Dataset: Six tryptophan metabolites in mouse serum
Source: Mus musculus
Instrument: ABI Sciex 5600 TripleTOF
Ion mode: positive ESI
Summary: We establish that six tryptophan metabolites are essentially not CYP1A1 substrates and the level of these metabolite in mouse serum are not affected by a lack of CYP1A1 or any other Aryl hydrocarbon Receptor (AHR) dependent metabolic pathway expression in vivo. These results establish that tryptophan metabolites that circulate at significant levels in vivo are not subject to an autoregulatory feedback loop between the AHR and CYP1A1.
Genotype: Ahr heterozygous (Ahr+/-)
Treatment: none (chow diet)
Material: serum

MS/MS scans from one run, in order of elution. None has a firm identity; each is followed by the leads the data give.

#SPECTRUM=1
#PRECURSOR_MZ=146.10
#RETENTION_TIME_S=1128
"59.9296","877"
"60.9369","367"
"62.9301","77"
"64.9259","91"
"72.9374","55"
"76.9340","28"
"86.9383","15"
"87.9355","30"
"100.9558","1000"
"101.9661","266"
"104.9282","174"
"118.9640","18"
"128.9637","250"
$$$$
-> Likely inorganic or metal-containing ion. (p = 0.80)

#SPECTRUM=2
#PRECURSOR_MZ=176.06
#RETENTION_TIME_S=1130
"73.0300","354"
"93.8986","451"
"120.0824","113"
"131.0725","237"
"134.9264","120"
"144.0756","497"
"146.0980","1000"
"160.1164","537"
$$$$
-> Likely inorganic or metal-containing ion. A better scan would help confirm this. (p = 0.78)

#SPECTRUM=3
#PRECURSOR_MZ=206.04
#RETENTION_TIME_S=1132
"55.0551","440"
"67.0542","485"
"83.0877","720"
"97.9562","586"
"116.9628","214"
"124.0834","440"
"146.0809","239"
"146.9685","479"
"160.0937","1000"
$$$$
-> Likely inorganic or metal-containing ion. A better scan would help confirm this. (p = 0.78)

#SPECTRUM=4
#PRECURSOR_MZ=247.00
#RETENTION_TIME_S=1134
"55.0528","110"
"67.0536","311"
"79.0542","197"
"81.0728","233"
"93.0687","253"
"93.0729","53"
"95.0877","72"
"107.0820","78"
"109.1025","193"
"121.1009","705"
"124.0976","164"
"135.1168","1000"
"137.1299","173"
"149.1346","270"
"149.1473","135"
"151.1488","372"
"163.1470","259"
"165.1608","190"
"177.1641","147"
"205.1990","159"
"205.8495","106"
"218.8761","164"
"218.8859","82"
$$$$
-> Likely inorganic or metal-containing ion. A better scan would help confirm this. (p = 0.78)

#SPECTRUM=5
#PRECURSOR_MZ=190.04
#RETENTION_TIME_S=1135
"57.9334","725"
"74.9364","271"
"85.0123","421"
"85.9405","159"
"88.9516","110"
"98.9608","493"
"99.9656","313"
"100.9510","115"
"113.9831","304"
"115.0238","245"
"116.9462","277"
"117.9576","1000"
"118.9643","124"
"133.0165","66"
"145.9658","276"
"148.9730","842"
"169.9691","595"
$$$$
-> Likely inorganic or metal-containing ion. A better scan would help confirm this. (p = 0.78)

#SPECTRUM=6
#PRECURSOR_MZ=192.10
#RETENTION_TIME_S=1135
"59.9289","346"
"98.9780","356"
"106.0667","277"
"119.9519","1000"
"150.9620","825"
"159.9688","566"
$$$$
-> Likely inorganic or metal-containing ion. A better scan would help confirm this. (p = 0.78)

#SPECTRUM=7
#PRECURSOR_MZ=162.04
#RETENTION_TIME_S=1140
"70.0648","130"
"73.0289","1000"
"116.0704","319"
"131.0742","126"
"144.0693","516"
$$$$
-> Fragments with one fitting formula: 73.0289 C3H5O2+.

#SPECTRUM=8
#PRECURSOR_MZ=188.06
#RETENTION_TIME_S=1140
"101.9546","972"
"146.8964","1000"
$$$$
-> Likely inorganic or metal-containing ion. A better scan would help confirm this. (p = 0.78)

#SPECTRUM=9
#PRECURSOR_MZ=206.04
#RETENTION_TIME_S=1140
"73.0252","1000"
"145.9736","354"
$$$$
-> Likely inorganic or metal-containing ion. A better scan would help confirm this. (p = 0.78)

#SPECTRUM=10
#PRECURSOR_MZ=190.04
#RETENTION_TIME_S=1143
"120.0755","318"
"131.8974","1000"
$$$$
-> Likely inorganic or metal-containing ion. A better scan would help confirm this. (p = 0.78)

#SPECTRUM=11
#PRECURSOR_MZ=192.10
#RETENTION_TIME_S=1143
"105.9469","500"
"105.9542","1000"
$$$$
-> Likely inorganic or metal-containing ion. A better scan would help confirm this. (p = 0.78)

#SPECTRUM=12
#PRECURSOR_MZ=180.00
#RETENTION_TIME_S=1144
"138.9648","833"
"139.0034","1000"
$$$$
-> Likely inorganic or metal-containing ion. A better scan would help confirm this. (p = 0.78)

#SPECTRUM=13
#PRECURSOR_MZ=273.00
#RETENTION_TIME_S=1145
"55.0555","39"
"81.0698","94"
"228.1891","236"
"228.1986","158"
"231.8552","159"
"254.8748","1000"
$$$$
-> Likely inorganic or metal-containing ion. A better scan would help confirm this. (p = 0.78)

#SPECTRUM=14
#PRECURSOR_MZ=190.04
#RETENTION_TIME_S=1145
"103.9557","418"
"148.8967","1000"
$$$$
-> Likely inorganic or metal-containing ion. A better scan would help confirm this. (p = 0.78)

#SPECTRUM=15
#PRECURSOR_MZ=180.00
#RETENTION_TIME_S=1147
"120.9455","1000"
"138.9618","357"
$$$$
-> Likely inorganic or metal-containing ion. A better scan would help confirm this. (p = 0.78)

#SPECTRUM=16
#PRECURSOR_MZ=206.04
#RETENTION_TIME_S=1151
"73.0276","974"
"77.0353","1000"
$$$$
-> Likely inorganic or metal-containing ion. A better scan would help confirm this. (p = 0.78)

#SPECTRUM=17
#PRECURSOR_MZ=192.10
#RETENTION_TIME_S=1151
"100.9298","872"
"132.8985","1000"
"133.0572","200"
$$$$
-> Likely inorganic or metal-containing ion. A better scan would help confirm this. (p = 0.78)

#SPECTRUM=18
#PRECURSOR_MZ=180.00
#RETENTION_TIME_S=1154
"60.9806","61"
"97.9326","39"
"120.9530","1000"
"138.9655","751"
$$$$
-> Likely inorganic or metal-containing ion. A better scan would help confirm this. (p = 0.78)

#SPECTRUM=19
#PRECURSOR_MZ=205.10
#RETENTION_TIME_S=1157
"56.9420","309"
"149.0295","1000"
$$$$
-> Likely inorganic or metal-containing ion. A better scan would help confirm this. (p = 0.78)
